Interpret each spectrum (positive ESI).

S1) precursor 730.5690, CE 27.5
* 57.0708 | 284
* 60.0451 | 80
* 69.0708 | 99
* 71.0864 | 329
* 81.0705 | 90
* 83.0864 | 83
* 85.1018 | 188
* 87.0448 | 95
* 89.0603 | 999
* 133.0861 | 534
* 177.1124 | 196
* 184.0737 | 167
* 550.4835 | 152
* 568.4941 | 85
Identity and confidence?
Ion formula probably C37H80NO12+. Confidence 0.58.
Peaks:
  568.4941 C34H66NO5+ (loss of C3H14O7)
  550.4835 C34H64NO4+ (loss of C3H16O8)
  184.0737 C9H12O4+•
  177.1124 C8H17O4+
  133.0861 C6H13O3+
  89.0603 C4H9O2+
  87.0448 C4H7O2+
  85.1018 C6H13+
  83.0864 C6H11+
  81.0705 C6H9+
  71.0864 C5H11+
  69.0708 C5H9+
  57.0708 C4H9+
Chance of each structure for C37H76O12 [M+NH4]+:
  0.50 CCCCCCCCCCCCCCCOCCOCCOCCOCCOCCOCCOCCOCCOCCOCCOCCO
  0.50 something else

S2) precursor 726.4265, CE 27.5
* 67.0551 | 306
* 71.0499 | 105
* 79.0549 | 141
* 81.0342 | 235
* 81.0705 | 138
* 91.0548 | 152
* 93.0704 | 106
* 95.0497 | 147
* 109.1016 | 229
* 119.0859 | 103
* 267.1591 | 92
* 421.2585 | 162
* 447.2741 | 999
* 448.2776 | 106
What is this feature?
By mass alone: 119.0859 C9H11+, 109.1016 C8H13+, 95.0497 C6H7O+, 93.0704 C7H9+, 91.0548 C7H7+. No confident formula. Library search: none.

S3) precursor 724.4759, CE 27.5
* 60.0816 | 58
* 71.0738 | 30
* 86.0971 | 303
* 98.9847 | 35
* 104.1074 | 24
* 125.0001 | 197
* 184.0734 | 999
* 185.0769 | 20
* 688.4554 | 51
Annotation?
By mass alone: 86.0971 C5H12N+. Tentative formulas, best first: C41H67NNaO8+, score 0.28. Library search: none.

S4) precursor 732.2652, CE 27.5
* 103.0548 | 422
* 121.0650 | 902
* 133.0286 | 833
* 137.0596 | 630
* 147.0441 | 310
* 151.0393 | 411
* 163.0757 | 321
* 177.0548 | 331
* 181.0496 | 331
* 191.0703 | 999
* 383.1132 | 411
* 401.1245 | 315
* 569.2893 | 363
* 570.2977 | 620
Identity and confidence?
Tentative formulas, best first: C39H42NO13+, score 0.61. Under C39H42NO13+: fragments: 569.2893 C36H41O6+, 401.1245 C21H21O8+, 383.1132 C21H19O7+, 191.0703 C11H11O3+, 181.0496 C9H9O4+, 177.0548 C10H9O3+, 163.0757 C10H11O2+, 151.0393 C8H7O3+, 147.0441 C9H7O2+, 137.0596 C8H9O2+, 133.0286 C8H5O2+, 121.0650 C8H9O+, 103.0548 C8H7+. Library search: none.

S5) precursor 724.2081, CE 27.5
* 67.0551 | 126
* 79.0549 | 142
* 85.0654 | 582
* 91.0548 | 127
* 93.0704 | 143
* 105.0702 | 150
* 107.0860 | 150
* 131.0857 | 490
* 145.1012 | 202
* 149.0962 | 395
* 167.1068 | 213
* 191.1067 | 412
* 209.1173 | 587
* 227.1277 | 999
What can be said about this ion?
Tentative formulas, best first: C32H38NO18+, score 0.67. The first would be C32H34O18 as [M+NH4]+. Under C32H38NO18+: main product ions: 227.1277 C12H19O4+, 209.1173 C12H17O3+, 191.1067 C12H15O2+, 167.1068 C10H15O2+, 149.0962 C10H13O+, 145.1012 C11H13+, 131.0857 C10H11+, 107.0860 C8H11+, 105.0702 C8H9+, 93.0704 C7H9+, 91.0548 C7H7+, 85.0654 C5H9O+, 79.0549 C6H7+, 67.0551 C5H7+. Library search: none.

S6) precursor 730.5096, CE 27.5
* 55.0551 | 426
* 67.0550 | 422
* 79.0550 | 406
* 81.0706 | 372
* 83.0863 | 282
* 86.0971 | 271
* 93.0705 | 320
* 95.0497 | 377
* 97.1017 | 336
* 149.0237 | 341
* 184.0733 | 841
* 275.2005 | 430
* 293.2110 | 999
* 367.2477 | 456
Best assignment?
By mass alone: 97.1017 C7H13+, 95.0497 C6H7O+, 93.0705 C7H9+. No confident formula. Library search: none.

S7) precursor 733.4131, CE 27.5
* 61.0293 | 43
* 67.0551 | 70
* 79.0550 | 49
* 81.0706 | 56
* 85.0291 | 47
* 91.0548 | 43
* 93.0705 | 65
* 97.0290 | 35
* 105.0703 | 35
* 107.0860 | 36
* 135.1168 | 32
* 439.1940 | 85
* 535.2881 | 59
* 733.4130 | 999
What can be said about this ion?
C38H62NaO12+; most likely C38H62O12 as [M+Na]+. No structure assigned. Confidence 0.84.
Peaks:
  733.4130 C38H62NaO12+ (precursor)
  535.2881 C27H44NaO9+ (loss of C11H18O3)
  439.1940 C20H32NaO9+
  135.1168 C10H15+
  107.0860 C8H11+
  105.0703 C8H9+
  97.0290 C5H5O2+
  93.0705 C7H9+
  91.0548 C7H7+
  85.0291 C4H5O2+
  81.0706 C6H9+
  79.0550 C6H7+
  67.0551 C5H7+
  61.0293 C2H5O2+

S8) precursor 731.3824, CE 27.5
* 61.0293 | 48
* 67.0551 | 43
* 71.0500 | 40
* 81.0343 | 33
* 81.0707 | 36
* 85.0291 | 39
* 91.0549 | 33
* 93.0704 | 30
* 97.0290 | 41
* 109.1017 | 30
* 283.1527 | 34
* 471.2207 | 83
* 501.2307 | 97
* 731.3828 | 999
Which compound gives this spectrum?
By mass alone: 109.1017 C8H13+, 97.0290 C5H5O2+, 93.0704 C7H9+. No confident formula. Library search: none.

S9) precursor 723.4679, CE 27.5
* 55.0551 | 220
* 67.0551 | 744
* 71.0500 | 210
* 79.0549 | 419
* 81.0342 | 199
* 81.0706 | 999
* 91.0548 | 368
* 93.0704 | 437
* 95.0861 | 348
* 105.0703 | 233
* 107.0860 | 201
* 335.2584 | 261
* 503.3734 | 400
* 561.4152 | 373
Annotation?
Ion formula probably C40H67O11+. Confidence 0.56.
Peaks:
  561.4152 C34H57O6+ (loss of C6H10O5)
  503.3734 C31H51O5+
  335.2584 C21H35O3+
  107.0860 C8H11+
  105.0703 C8H9+
  95.0861 C7H11+
  93.0704 C7H9+
  91.0548 C7H7+
  81.0706 C6H9+
  81.0342 C5H5O+
  79.0549 C6H7+
  71.0500 C4H7O+
  67.0551 C5H7+
  55.0551 C4H7+

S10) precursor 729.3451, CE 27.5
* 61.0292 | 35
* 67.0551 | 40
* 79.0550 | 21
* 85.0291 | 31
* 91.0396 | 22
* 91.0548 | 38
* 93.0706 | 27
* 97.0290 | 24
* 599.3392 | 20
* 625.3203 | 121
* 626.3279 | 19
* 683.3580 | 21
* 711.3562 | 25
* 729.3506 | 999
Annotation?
By mass alone: 97.0290 C5H5O2+, 91.0548 C7H7+. No confident formula. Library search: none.

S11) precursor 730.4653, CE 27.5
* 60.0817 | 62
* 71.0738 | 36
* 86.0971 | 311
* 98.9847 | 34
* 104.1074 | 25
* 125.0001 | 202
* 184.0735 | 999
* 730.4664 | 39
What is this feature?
Probably PC 30:4;O2, C38H69NO10P, as [M]+. Confidence 0.86.
Peaks:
  730.4664 C38H69NO10P+ (precursor)
  184.0735 C5H15NO4P+
  125.0001 C2H6O4P+
  86.0971 C5H12N+
  60.0817 C3H10N+

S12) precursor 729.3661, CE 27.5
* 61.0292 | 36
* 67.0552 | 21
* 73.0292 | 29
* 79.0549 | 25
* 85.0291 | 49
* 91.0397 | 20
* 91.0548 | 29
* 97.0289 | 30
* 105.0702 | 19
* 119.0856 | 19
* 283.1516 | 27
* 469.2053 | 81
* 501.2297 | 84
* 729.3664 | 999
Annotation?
By mass alone: 119.0856 C9H11+, 105.0702 C8H9+, 97.0289 C5H5O2+, 91.0548 C7H7+. No confident formula. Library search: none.

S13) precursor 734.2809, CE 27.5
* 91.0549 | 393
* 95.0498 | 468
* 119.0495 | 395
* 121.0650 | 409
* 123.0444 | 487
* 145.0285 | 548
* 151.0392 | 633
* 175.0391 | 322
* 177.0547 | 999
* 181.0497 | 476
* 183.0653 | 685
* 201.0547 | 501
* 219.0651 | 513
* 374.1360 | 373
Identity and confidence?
Ion formula probably C39H44NO13+. Confidence 0.59.
Peaks:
  374.1360 C20H22O7+•
  219.0651 C12H11O4+
  201.0547 C12H9O3+
  183.0653 C9H11O4+
  181.0497 C9H9O4+
  177.0547 C10H9O3+
  175.0391 C10H7O3+
  151.0392 C8H7O3+
  145.0285 C9H5O2+
  123.0444 C7H7O2+
  121.0650 C8H9O+
  119.0495 C8H7O+
  95.0498 C6H7O+
  91.0549 C7H7+
Chance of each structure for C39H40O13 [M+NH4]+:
  0.31 Demethylcarolignan E, COc1cc(C=CC(=O)OCCCc2ccc(OC(COC(=O)C=Cc3ccc(O)c(OC)c3)C(O)c3ccc(O)c(OC)c3)c(O)c2)ccc1O
  0.69 something else

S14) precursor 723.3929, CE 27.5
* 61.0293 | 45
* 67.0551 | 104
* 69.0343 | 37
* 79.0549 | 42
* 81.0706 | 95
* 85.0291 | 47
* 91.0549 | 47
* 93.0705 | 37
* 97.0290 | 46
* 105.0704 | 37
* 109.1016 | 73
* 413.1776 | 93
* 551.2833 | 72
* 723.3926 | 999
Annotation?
By mass alone: 109.1016 C8H13+, 105.0704 C8H9+, 97.0290 C5H5O2+, 93.0705 C7H9+, 91.0549 C7H7+. No confident formula. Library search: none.

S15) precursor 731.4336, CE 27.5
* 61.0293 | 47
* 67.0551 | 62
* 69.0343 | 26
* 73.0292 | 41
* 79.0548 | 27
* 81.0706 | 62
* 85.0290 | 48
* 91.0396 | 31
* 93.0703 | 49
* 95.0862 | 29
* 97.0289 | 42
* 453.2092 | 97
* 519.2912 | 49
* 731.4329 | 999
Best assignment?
C39H64NaO11+; most likely C39H64O11 as [M+Na]+. No structure assigned. Confidence 0.81.
Peaks:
  731.4329 C39H64NaO11+ (precursor)
  453.2092 C21H34NaO9+
  97.0289 C5H5O2+
  95.0862 C7H11+
  93.0703 C7H9+
  91.0396 C3H7O3+
  85.0290 C4H5O2+
  81.0706 C6H9+
  79.0548 C6H7+
  73.0292 C3H5O2+
  69.0343 C4H5O+
  67.0551 C5H7+
  61.0293 C2H5O2+

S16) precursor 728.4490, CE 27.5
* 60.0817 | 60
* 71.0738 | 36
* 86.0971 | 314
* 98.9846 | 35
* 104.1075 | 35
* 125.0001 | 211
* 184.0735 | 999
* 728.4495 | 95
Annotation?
Tentatively the lipid PS 32:4 (C38H66NO10P, [M+H]+). Confidence 0.67.
Peaks:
  728.4495 C38H67NO10P+ (precursor)
  184.0735 C5H15NO4P+
  125.0001 C2H6O4P+
  86.0971 C5H12N+
  60.0817 C3H10N+

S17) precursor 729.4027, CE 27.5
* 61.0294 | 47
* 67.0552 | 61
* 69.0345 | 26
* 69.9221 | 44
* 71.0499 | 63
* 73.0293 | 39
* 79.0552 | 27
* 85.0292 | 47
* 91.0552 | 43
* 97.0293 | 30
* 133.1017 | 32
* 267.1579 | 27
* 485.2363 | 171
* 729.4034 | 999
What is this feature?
C35H62NaO14+; most likely C35H62O14 as [M+Na]+. No structure assigned. Confidence 0.80.
Peaks:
  729.4034 C35H62NaO14+ (precursor)
  485.2363 C22H38NaO10+
  267.1579 C13H24NaO4+
  133.1017 C10H13+
  97.0293 C5H5O2+
  91.0552 C7H7+
  85.0292 C4H5O2+
  79.0552 C6H7+
  73.0293 C3H5O2+
  71.0499 C4H7O+
  69.0345 C4H5O+
  67.0552 C5H7+
  61.0294 C2H5O2+

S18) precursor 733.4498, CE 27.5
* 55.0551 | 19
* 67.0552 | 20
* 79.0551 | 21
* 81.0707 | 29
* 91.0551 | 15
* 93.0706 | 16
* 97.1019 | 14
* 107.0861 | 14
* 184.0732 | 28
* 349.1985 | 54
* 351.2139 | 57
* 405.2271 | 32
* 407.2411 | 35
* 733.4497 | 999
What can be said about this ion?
By mass alone: 107.0861 C8H11+. No confident formula. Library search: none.

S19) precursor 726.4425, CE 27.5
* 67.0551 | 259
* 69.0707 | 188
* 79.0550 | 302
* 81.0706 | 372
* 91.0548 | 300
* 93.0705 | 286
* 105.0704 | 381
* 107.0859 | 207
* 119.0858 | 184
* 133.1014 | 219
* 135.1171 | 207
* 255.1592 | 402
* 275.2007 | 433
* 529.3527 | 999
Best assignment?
C38H64NO12+; most likely C38H60O12 as [M+NH4]+. No structure assigned. Confidence 0.85.
Peaks:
  529.3527 C32H49O6+ (loss of C6H15NO6)
  275.2007 C18H27O2+
  255.1592 C14H23O4+
  135.1171 C10H15+
  133.1014 C10H13+
  119.0858 C9H11+
  107.0859 C8H11+
  105.0704 C8H9+
  93.0705 C7H9+
  91.0548 C7H7+
  81.0706 C6H9+
  79.0550 C6H7+
  69.0707 C5H9+
  67.0551 C5H7+

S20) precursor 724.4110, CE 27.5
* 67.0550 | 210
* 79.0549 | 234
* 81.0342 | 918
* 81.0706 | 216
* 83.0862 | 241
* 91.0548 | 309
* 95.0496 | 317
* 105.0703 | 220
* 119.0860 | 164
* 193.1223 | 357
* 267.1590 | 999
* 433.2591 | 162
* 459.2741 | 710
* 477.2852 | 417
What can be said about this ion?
By mass alone: 119.0860 C9H11+, 105.0703 C8H9+, 95.0496 C6H7O+, 91.0548 C7H7+, 83.0862 C6H11+. Tentative formulas, best first: C38H64NO8P2+, score 0.14. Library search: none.

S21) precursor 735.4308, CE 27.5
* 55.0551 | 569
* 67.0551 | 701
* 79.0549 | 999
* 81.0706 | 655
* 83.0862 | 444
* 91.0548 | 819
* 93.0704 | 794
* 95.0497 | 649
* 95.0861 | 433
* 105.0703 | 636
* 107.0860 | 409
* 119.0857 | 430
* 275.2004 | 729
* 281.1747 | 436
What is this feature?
By mass alone: 119.0857 C9H11+, 107.0860 C8H11+, 105.0703 C8H9+, 95.0861 C7H11+, 95.0497 C6H7O+, 93.0704 C7H9+, 91.0548 C7H7+. No confident formula. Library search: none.

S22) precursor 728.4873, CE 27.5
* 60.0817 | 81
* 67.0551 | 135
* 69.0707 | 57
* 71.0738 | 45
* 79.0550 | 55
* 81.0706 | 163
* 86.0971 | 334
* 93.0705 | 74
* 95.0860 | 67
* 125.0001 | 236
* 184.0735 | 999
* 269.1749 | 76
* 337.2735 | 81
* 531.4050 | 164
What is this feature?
By mass alone: 95.0860 C7H11+, 93.0705 C7H9+. No confident formula. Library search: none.

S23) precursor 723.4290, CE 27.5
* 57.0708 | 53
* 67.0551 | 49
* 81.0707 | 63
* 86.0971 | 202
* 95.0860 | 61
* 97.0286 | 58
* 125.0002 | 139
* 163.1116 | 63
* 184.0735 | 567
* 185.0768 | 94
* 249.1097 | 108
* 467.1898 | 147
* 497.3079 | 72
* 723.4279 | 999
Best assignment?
By mass alone: 163.1116 C11H15O+, 97.0286 C5H5O2+, 95.0860 C7H11+. No confident formula. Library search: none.

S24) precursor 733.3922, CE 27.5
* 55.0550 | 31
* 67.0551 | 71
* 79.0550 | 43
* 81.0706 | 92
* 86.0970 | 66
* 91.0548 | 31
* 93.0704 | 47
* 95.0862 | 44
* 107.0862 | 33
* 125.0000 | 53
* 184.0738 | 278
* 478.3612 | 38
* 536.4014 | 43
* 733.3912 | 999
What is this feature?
By mass alone: 107.0862 C8H11+, 93.0704 C7H9+, 91.0548 C7H7+, 86.0970 C5H12N+. No confident formula. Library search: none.

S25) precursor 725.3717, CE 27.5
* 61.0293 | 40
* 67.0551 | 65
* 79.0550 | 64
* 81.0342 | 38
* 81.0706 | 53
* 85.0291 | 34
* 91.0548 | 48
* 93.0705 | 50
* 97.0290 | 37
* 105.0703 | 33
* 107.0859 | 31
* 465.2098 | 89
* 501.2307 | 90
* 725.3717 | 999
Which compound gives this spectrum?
By mass alone: 107.0859 C8H11+, 105.0703 C8H9+, 97.0290 C5H5O2+, 93.0705 C7H9+, 91.0548 C7H7+. No confident formula. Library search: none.

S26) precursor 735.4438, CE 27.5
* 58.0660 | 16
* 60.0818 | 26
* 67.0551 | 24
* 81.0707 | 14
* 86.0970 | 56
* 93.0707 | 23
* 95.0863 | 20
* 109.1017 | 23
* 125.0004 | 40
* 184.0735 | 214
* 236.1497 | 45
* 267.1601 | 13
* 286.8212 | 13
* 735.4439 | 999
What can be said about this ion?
By mass alone: 109.1017 C8H13+, 86.0970 C5H12N+. No confident formula. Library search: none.

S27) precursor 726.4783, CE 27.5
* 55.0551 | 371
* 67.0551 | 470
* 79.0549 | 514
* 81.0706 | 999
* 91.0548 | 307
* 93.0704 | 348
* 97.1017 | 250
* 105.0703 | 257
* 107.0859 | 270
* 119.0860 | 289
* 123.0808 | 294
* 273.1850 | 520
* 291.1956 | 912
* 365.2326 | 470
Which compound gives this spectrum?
Ion formula probably C39H68NO11+. Confidence 0.76.
Peaks:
  365.2326 C21H33O5+
  291.1956 C18H27O3+
  273.1850 C18H25O2+
  123.0808 C8H11O+
  119.0860 C9H11+
  107.0859 C8H11+
  105.0703 C8H9+
  97.1017 C7H13+
  93.0704 C7H9+
  91.0548 C7H7+
  81.0706 C6H9+
  79.0549 C6H7+
  67.0551 C5H7+
  55.0551 C4H7+

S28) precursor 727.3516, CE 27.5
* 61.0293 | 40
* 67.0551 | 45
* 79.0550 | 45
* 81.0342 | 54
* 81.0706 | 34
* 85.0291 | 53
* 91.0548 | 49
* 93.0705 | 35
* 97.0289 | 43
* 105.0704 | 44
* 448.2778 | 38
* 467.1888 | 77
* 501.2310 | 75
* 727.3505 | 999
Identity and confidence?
By mass alone: 105.0704 C8H9+, 97.0289 C5H5O2+, 93.0705 C7H9+, 91.0548 C7H7+. No confident formula. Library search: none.

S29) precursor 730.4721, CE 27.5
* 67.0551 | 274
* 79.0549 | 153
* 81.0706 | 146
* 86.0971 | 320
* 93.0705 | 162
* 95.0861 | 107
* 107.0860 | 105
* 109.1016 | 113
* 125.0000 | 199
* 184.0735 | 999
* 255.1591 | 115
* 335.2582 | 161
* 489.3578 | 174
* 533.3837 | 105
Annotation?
By mass alone: 109.1016 C8H13+, 107.0860 C8H11+, 95.0861 C7H11+, 93.0705 C7H9+. No confident formula. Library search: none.

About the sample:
Study organism: Persicaria chinensis
Mass spectrometer: Q Exactive
Project: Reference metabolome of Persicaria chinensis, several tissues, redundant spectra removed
